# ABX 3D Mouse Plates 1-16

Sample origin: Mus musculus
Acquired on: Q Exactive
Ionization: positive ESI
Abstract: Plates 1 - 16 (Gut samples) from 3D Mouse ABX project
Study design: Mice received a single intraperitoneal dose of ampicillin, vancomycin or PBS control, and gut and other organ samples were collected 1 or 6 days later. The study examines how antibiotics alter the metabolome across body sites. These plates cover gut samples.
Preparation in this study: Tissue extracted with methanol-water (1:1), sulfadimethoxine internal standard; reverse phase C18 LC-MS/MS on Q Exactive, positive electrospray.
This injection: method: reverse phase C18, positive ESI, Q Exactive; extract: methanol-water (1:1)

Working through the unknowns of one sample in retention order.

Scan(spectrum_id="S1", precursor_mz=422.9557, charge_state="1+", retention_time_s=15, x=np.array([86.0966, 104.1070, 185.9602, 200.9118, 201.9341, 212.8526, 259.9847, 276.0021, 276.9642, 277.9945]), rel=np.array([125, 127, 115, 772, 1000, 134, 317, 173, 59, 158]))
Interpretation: Reads as inorganic or metal-containing ion.

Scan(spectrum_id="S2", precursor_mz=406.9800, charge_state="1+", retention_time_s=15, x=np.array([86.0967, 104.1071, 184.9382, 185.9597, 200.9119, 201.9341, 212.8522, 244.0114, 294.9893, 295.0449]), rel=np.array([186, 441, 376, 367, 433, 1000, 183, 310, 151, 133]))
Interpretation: Fragments with one fitting formula: 104.1071 C5H14NO+, 86.0967 C5H12N+. Commonly read as 104.1071 (choline), 86.0967 (leucine or isoleucine immonium), though other structures fit.

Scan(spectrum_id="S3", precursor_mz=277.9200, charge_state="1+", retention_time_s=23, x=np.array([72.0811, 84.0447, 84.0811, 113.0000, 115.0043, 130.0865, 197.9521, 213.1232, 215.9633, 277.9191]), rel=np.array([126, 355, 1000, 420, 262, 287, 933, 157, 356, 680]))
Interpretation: Reads as inorganic or metal-containing ion. A better scan would help confirm this.

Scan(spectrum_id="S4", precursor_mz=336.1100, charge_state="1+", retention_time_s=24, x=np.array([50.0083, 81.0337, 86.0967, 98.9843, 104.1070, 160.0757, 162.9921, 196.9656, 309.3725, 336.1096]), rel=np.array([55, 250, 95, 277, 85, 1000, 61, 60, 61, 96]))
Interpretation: Fragments with one fitting formula: 104.1070 C5H14NO+, 86.0967 C5H12N+, 81.0337 C5H5O+.

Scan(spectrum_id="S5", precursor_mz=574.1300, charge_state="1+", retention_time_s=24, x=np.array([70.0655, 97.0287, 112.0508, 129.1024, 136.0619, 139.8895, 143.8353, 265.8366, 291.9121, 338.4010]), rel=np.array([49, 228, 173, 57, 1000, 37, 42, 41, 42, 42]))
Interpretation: Ion C19H25N7O12P+, likely [M+H]+ of C19H24N7O12P; structure open.
Structure candidates for C19H24N7O12P [M+H]+, most likely first: Nc1ncnc2c1ncn2C1OC(CO)C(OP(=O)(O)OCC2OC(n3ccc(=O)[nH]c3=O)C(O)C2O)C1O (25%); Uridylyladenosine, Nc1ncnc2c1ncn2C1OC(COP(=O)(O)OC2C(CO)OC(n3ccc(=O)[nH]c3=O)C2O)C(O)C1O (17%); none of these (58%)
Peak assignments: 136.0619 C5H6N5+; 129.1024 C6H13N2O+; 112.0508 C4H6N3O+; 97.0287 C5H5O2+; 70.0655 C4H8N+

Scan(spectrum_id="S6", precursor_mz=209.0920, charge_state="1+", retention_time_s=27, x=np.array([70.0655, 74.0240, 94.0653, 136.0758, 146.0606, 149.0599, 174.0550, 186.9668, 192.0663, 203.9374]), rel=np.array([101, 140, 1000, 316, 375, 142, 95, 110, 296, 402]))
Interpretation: Likely Kynurenine, Nc1ccccc1C(=O)CC(N)C(=O)O (C10H12N2O3, [M+H]+).
Structure candidates for C10H12N2O3 [M+H]+, most likely first: Kynurenine, Nc1ccccc1C(=O)CC(N)C(=O)O (73%); none of these (27%)
Peak assignments: 192.0663 C10H10NO3+ (NH3 lost); 174.0550 C10H8NO2+ (H2O + NH3 lost); 149.0599 C9H9O2+ (CH4N2O lost); 146.0606 C9H8NO+ (CH5NO2 lost); 136.0758 C8H10NO+ (C2H3NO2 lost); 94.0653 C6H8N+; 74.0240 C2H4NO2+; 70.0655 C4H8N+

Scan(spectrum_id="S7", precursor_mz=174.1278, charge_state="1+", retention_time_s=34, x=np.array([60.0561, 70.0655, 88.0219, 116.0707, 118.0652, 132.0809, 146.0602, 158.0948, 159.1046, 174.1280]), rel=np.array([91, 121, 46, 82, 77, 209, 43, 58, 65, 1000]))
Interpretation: [M+H]+ of C12H15N; best candidate, uncertain: 2,2,4-Trimethyl-1,2-dihydroquinoline, CC1=CC(C)(C)Nc2ccccc21.
Structure candidates for C12H15N [M+H]+, most likely first: 2,2,4-Trimethyl-1,2-dihydroquinoline, CC1=CC(C)(C)Nc2ccccc21 (63%); none of these (37%)
Peak assignments: 174.1280 C12H16N+ (precursor); 159.1046 C11H13N+•; 132.0809 C9H10N+ (C3H6 lost); 118.0652 C8H8N+ (C4H8 lost); 70.0655 C4H8N+

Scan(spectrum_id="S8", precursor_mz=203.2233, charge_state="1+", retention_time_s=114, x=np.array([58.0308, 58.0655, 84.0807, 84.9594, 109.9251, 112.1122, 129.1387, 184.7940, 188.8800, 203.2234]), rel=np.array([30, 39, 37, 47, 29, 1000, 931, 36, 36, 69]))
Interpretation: The ion is C10H27N4+. A better scan would help confirm this.

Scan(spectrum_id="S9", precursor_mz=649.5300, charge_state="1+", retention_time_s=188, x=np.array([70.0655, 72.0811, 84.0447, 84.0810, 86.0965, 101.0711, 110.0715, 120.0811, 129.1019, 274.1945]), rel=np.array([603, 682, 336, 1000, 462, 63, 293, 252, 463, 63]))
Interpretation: Fragments with one fitting formula: 120.0811 C8H10N+, 110.0715 C5H8N3+, 101.0711 C4H9N2O+, 86.0965 C5H12N+, 84.0810 C5H10N+, 84.0447 C4H6NO+, 72.0811 C4H10N+, 70.0655 C4H8N+. Commonly read as 120.0811 (phenylalanine immonium), 110.0715 (histidine immonium), 86.0965 (leucine or isoleucine immonium), though other structures fit.

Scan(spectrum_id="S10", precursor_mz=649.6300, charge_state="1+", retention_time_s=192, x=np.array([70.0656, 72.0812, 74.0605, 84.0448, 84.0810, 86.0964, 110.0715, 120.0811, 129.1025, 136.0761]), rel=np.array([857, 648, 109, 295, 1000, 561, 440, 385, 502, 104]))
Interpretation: Fragments with one fitting formula: 136.0761 C8H10NO+, 129.1025 C6H13N2O+, 120.0811 C8H10N+, 110.0715 C5H8N3+, 86.0964 C5H12N+, 84.0810 C5H10N+, 84.0448 C4H6NO+, 74.0605 C3H8NO+, 72.0812 C4H10N+, 70.0656 C4H8N+. Commonly read as 120.0811 (phenylalanine immonium), 110.0715 (histidine immonium), 86.0964 (leucine or isoleucine immonium), though other structures fit.

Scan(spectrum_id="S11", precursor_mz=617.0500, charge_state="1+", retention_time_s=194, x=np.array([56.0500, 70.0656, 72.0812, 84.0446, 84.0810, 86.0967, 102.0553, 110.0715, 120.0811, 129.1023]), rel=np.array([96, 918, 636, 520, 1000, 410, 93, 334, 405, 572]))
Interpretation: Fragments with one fitting formula: 129.1023 C6H13N2O+, 120.0811 C8H10N+, 110.0715 C5H8N3+, 102.0553 C4H8NO2+, 86.0967 C5H12N+, 84.0810 C5H10N+, 84.0446 C4H6NO+, 72.0812 C4H10N+, 70.0656 C4H8N+, 56.0500 C3H6N+. Commonly read as 120.0811 (phenylalanine immonium), 110.0715 (histidine immonium), 86.0967 (leucine or isoleucine immonium), though other structures fit.

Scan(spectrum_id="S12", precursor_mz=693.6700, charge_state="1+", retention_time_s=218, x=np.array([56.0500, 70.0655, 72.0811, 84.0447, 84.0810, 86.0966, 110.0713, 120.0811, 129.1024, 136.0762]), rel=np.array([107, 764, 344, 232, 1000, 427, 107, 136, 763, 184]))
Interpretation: Fragments with one fitting formula: 136.0762 C8H10NO+, 129.1024 C6H13N2O+, 120.0811 C8H10N+, 110.0713 C5H8N3+, 86.0966 C5H12N+, 84.0810 C5H10N+, 84.0447 C4H6NO+, 72.0811 C4H10N+, 70.0655 C4H8N+, 56.0500 C3H6N+. Commonly read as 136.0762 (tyrosine immonium), 86.0966 (leucine or isoleucine immonium), 84.0810 (lysine or pipecolate immonium), though other structures fit.

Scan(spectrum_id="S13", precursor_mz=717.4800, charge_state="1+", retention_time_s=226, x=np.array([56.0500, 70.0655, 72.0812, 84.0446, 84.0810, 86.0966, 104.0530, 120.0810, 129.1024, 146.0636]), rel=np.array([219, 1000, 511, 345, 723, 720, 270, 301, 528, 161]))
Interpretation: Fragments with one fitting formula: 129.1024 C6H13N2O+, 120.0810 C8H10N+, 86.0966 C5H12N+, 84.0810 C5H10N+, 84.0446 C4H6NO+, 72.0812 C4H10N+, 70.0655 C4H8N+, 56.0500 C3H6N+. Commonly read as 120.0810 (phenylalanine immonium), 86.0966 (leucine or isoleucine immonium), 84.0810 (lysine or pipecolate immonium), though other structures fit. Ranked ion formulas (unconfirmed): C39H65N4O8+ (91% of fragment height).

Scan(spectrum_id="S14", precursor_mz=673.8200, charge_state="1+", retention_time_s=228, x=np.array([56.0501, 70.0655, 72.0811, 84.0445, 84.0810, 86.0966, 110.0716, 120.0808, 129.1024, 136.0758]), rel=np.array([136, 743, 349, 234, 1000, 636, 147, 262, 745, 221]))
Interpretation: Fragments with one fitting formula: 136.0758 C8H10NO+, 129.1024 C6H13N2O+, 120.0808 C8H10N+, 110.0716 C5H8N3+, 86.0966 C5H12N+, 84.0810 C5H10N+, 84.0445 C4H6NO+, 72.0811 C4H10N+, 70.0655 C4H8N+, 56.0501 C3H6N+. Commonly read as 136.0758 (tyrosine immonium), 120.0808 (phenylalanine immonium), 86.0966 (leucine or isoleucine immonium), though other structures fit.

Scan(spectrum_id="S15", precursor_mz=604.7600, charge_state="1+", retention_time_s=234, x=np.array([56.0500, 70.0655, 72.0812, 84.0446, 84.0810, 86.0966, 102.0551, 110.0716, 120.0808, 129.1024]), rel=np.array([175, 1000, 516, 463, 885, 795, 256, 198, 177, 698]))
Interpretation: Fragments with one fitting formula: 129.1024 C6H13N2O+, 120.0808 C8H10N+, 110.0716 C5H8N3+, 102.0551 C4H8NO2+, 86.0966 C5H12N+, 84.0810 C5H10N+, 84.0446 C4H6NO+, 72.0812 C4H10N+, 70.0655 C4H8N+, 56.0500 C3H6N+. Commonly read as 120.0808 (phenylalanine immonium), 110.0716 (histidine immonium), 86.0966 (leucine or isoleucine immonium), though other structures fit.

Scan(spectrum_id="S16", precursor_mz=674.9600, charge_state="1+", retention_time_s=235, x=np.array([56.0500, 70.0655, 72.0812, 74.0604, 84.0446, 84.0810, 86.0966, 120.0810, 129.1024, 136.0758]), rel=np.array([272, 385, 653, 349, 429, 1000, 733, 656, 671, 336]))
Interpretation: Fragments with one fitting formula: 136.0758 C8H10NO+, 129.1024 C6H13N2O+, 120.0810 C8H10N+, 86.0966 C5H12N+, 84.0810 C5H10N+, 84.0446 C4H6NO+, 74.0604 C3H8NO+, 72.0812 C4H10N+, 70.0655 C4H8N+, 56.0500 C3H6N+. Commonly read as 136.0758 (tyrosine immonium), 120.0810 (phenylalanine immonium), 86.0966 (leucine or isoleucine immonium), though other structures fit.

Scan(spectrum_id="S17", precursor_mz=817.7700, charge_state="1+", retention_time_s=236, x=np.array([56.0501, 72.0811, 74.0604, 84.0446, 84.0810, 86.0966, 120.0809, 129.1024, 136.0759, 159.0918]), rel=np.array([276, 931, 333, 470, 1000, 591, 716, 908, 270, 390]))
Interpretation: Fragments with one fitting formula: 159.0918 C10H11N2+, 136.0759 C8H10NO+, 129.1024 C6H13N2O+, 120.0809 C8H10N+, 86.0966 C5H12N+, 84.0810 C5H10N+, 84.0446 C4H6NO+, 74.0604 C3H8NO+, 72.0811 C4H10N+, 56.0501 C3H6N+. Commonly read as 159.0918 (tryptophan immonium), 136.0759 (tyrosine immonium), 120.0809 (phenylalanine immonium), though other structures fit.

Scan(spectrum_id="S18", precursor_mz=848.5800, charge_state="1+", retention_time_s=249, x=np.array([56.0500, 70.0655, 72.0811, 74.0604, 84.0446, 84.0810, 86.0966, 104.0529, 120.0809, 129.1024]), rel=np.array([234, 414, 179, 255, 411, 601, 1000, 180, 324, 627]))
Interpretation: Fragments with one fitting formula: 129.1024 C6H13N2O+, 120.0809 C8H10N+, 86.0966 C5H12N+, 84.0810 C5H10N+, 84.0446 C4H6NO+, 74.0604 C3H8NO+, 72.0811 C4H10N+, 70.0655 C4H8N+, 56.0500 C3H6N+. Commonly read as 120.0809 (phenylalanine immonium), 86.0966 (leucine or isoleucine immonium), 84.0810 (lysine or pipecolate immonium), though other structures fit.

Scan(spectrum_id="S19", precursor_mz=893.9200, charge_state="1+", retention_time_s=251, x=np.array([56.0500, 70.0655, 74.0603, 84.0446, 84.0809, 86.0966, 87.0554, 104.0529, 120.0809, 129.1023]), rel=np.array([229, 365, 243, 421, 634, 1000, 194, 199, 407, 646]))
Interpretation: Fragments with one fitting formula: 129.1023 C6H13N2O+, 120.0809 C8H10N+, 87.0554 C3H7N2O+, 86.0966 C5H12N+, 84.0809 C5H10N+, 84.0446 C4H6NO+, 74.0603 C3H8NO+, 70.0655 C4H8N+, 56.0500 C3H6N+. Commonly read as 120.0809 (phenylalanine immonium), 86.0966 (leucine or isoleucine immonium), 84.0809 (lysine or pipecolate immonium), though other structures fit.

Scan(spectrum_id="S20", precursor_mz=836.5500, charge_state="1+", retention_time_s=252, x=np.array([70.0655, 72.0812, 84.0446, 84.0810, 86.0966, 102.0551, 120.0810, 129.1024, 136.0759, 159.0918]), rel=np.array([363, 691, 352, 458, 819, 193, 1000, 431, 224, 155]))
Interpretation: Fragments with one fitting formula: 159.0918 C10H11N2+, 136.0759 C8H10NO+, 129.1024 C6H13N2O+, 120.0810 C8H10N+, 102.0551 C4H8NO2+, 86.0966 C5H12N+, 84.0810 C5H10N+, 84.0446 C4H6NO+, 72.0812 C4H10N+, 70.0655 C4H8N+. Commonly read as 159.0918 (tryptophan immonium), 136.0759 (tyrosine immonium), 120.0810 (phenylalanine immonium), though other structures fit.

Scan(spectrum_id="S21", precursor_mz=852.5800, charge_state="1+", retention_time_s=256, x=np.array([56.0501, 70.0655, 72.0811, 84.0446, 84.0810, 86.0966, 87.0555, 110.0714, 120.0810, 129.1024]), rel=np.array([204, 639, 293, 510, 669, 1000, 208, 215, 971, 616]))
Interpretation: Fragments with one fitting formula: 129.1024 C6H13N2O+, 120.0810 C8H10N+, 110.0714 C5H8N3+, 87.0555 C3H7N2O+, 86.0966 C5H12N+, 84.0810 C5H10N+, 84.0446 C4H6NO+, 72.0811 C4H10N+, 70.0655 C4H8N+, 56.0501 C3H6N+. Commonly read as 120.0810 (phenylalanine immonium), 110.0714 (histidine immonium), 86.0966 (leucine or isoleucine immonium), though other structures fit.

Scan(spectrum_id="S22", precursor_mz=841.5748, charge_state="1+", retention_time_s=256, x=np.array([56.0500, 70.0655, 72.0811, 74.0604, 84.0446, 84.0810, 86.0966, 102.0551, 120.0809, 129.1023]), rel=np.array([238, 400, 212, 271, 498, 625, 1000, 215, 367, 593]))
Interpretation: Fragments with one fitting formula: 129.1023 C6H13N2O+, 120.0809 C8H10N+, 102.0551 C4H8NO2+, 86.0966 C5H12N+, 84.0810 C5H10N+, 84.0446 C4H6NO+, 74.0604 C3H8NO+, 72.0811 C4H10N+, 70.0655 C4H8N+, 56.0500 C3H6N+. Commonly read as 120.0809 (phenylalanine immonium), 86.0966 (leucine or isoleucine immonium), 84.0810 (lysine or pipecolate immonium), though other structures fit.

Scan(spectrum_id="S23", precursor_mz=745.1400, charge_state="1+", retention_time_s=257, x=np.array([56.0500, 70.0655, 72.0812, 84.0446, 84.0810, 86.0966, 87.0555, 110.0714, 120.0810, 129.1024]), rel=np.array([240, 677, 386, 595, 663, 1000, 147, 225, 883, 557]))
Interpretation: Fragments with one fitting formula: 129.1024 C6H13N2O+, 120.0810 C8H10N+, 110.0714 C5H8N3+, 87.0555 C3H7N2O+, 86.0966 C5H12N+, 84.0810 C5H10N+, 84.0446 C4H6NO+, 72.0812 C4H10N+, 70.0655 C4H8N+, 56.0500 C3H6N+. Commonly read as 120.0810 (phenylalanine immonium), 110.0714 (histidine immonium), 86.0966 (leucine or isoleucine immonium), though other structures fit.

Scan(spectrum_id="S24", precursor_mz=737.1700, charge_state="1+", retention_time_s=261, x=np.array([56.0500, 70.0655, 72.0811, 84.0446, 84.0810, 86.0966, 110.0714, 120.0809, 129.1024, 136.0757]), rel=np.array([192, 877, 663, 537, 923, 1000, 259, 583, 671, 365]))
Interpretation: Fragments with one fitting formula: 136.0757 C8H10NO+, 129.1024 C6H13N2O+, 120.0809 C8H10N+, 110.0714 C5H8N3+, 86.0966 C5H12N+, 84.0810 C5H10N+, 84.0446 C4H6NO+, 72.0811 C4H10N+, 70.0655 C4H8N+, 56.0500 C3H6N+. Commonly read as 136.0757 (tyrosine immonium), 120.0809 (phenylalanine immonium), 110.0714 (histidine immonium), though other structures fit.

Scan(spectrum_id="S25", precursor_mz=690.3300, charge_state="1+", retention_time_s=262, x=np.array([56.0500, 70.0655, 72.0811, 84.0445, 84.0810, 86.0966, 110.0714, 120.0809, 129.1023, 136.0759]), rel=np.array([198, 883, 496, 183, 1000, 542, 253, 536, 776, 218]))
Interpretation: Fragments with one fitting formula: 136.0759 C8H10NO+, 129.1023 C6H13N2O+, 120.0809 C8H10N+, 110.0714 C5H8N3+, 86.0966 C5H12N+, 84.0810 C5H10N+, 84.0445 C4H6NO+, 72.0811 C4H10N+, 70.0655 C4H8N+, 56.0500 C3H6N+. Commonly read as 136.0759 (tyrosine immonium), 120.0809 (phenylalanine immonium), 110.0714 (histidine immonium), though other structures fit. Ranked ion formulas (unconfirmed): C27H52N3O17+ (91% of fragment height).

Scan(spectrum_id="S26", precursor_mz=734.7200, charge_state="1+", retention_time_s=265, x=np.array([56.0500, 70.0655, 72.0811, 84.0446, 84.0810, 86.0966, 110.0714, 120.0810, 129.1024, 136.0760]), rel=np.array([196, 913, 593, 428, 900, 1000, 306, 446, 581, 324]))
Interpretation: Fragments with one fitting formula: 136.0760 C8H10NO+, 129.1024 C6H13N2O+, 120.0810 C8H10N+, 110.0714 C5H8N3+, 86.0966 C5H12N+, 84.0810 C5H10N+, 84.0446 C4H6NO+, 72.0811 C4H10N+, 70.0655 C4H8N+, 56.0500 C3H6N+. Commonly read as 136.0760 (tyrosine immonium), 120.0810 (phenylalanine immonium), 110.0714 (histidine immonium), though other structures fit. Ranked ion formulas (unconfirmed): C51H92NO+ (73% of fragment height).

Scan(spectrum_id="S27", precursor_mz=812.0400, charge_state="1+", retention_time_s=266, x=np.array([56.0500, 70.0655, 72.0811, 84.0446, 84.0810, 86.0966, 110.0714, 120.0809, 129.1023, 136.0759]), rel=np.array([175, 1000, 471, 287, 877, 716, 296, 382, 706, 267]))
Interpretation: Fragments with one fitting formula: 136.0759 C8H10NO+, 129.1023 C6H13N2O+, 120.0809 C8H10N+, 110.0714 C5H8N3+, 86.0966 C5H12N+, 84.0810 C5H10N+, 84.0446 C4H6NO+, 72.0811 C4H10N+, 70.0655 C4H8N+, 56.0500 C3H6N+. Commonly read as 136.0759 (tyrosine immonium), 120.0809 (phenylalanine immonium), 110.0714 (histidine immonium), though other structures fit.

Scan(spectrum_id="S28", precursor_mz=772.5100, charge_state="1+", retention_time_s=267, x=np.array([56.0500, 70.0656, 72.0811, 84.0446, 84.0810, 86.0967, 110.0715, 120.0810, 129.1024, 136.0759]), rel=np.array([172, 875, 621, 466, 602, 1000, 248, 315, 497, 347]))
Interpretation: Fragments with one fitting formula: 136.0759 C8H10NO+, 129.1024 C6H13N2O+, 120.0810 C8H10N+, 110.0715 C5H8N3+, 86.0967 C5H12N+, 84.0810 C5H10N+, 84.0446 C4H6NO+, 72.0811 C4H10N+, 70.0656 C4H8N+, 56.0500 C3H6N+. Commonly read as 136.0759 (tyrosine immonium), 120.0810 (phenylalanine immonium), 110.0715 (histidine immonium), though other structures fit.

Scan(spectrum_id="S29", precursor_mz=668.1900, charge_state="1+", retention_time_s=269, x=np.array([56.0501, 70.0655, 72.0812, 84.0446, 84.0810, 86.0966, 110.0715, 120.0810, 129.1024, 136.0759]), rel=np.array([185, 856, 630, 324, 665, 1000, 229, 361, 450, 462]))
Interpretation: Fragments with one fitting formula: 136.0759 C8H10NO+, 129.1024 C6H13N2O+, 120.0810 C8H10N+, 110.0715 C5H8N3+, 86.0966 C5H12N+, 84.0810 C5H10N+, 84.0446 C4H6NO+, 72.0812 C4H10N+, 70.0655 C4H8N+, 56.0501 C3H6N+. Commonly read as 136.0759 (tyrosine immonium), 120.0810 (phenylalanine immonium), 110.0715 (histidine immonium), though other structures fit. Ranked ion formulas (unconfirmed): C23H34N5O18+ (95% of fragment height).

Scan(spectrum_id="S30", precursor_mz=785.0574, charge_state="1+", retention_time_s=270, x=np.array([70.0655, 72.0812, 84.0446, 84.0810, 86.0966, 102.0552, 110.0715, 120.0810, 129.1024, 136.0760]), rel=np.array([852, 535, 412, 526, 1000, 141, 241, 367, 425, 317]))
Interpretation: Fragments with one fitting formula: 136.0760 C8H10NO+, 129.1024 C6H13N2O+, 120.0810 C8H10N+, 110.0715 C5H8N3+, 102.0552 C4H8NO2+, 86.0966 C5H12N+, 84.0810 C5H10N+, 84.0446 C4H6NO+, 72.0812 C4H10N+, 70.0655 C4H8N+. Commonly read as 136.0760 (tyrosine immonium), 120.0810 (phenylalanine immonium), 110.0715 (histidine immonium), though other structures fit.

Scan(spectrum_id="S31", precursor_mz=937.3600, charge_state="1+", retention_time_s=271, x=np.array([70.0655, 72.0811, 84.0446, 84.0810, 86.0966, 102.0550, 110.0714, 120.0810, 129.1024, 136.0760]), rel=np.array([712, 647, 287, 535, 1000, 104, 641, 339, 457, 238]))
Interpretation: Fragments with one fitting formula: 136.0760 C8H10NO+, 129.1024 C6H13N2O+, 120.0810 C8H10N+, 110.0714 C5H8N3+, 102.0550 C4H8NO2+, 86.0966 C5H12N+, 84.0810 C5H10N+, 84.0446 C4H6NO+, 72.0811 C4H10N+, 70.0655 C4H8N+. Commonly read as 136.0760 (tyrosine immonium), 120.0810 (phenylalanine immonium), 110.0714 (histidine immonium), though other structures fit.

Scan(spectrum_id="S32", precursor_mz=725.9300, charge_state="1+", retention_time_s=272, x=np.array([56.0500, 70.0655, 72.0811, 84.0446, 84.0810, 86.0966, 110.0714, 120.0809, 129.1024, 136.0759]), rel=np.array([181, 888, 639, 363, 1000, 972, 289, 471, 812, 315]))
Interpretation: Fragments with one fitting formula: 136.0759 C8H10NO+, 129.1024 C6H13N2O+, 120.0809 C8H10N+, 110.0714 C5H8N3+, 86.0966 C5H12N+, 84.0810 C5H10N+, 84.0446 C4H6NO+, 72.0811 C4H10N+, 70.0655 C4H8N+, 56.0500 C3H6N+. Commonly read as 136.0759 (tyrosine immonium), 120.0809 (phenylalanine immonium), 110.0714 (histidine immonium), though other structures fit.

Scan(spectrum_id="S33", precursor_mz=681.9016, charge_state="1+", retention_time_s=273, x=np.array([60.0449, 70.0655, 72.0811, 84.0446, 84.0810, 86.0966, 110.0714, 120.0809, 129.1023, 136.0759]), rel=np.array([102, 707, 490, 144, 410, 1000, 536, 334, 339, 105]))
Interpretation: Fragments with one fitting formula: 136.0759 C8H10NO+, 129.1023 C6H13N2O+, 120.0809 C8H10N+, 110.0714 C5H8N3+, 86.0966 C5H12N+, 84.0810 C5H10N+, 84.0446 C4H6NO+, 72.0811 C4H10N+, 70.0655 C4H8N+, 60.0449 C2H6NO+. Commonly read as 120.0809 (phenylalanine immonium), 110.0714 (histidine immonium), 86.0966 (leucine or isoleucine immonium), though other structures fit.

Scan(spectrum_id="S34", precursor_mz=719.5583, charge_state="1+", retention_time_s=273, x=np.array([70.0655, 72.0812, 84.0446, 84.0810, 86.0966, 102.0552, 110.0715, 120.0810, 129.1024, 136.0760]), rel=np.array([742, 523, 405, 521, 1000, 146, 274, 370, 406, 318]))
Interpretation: Fragments with one fitting formula: 136.0760 C8H10NO+, 129.1024 C6H13N2O+, 120.0810 C8H10N+, 110.0715 C5H8N3+, 102.0552 C4H8NO2+, 86.0966 C5H12N+, 84.0810 C5H10N+, 84.0446 C4H6NO+, 72.0812 C4H10N+, 70.0655 C4H8N+. Commonly read as 136.0760 (tyrosine immonium), 120.0810 (phenylalanine immonium), 110.0715 (histidine immonium), though other structures fit.
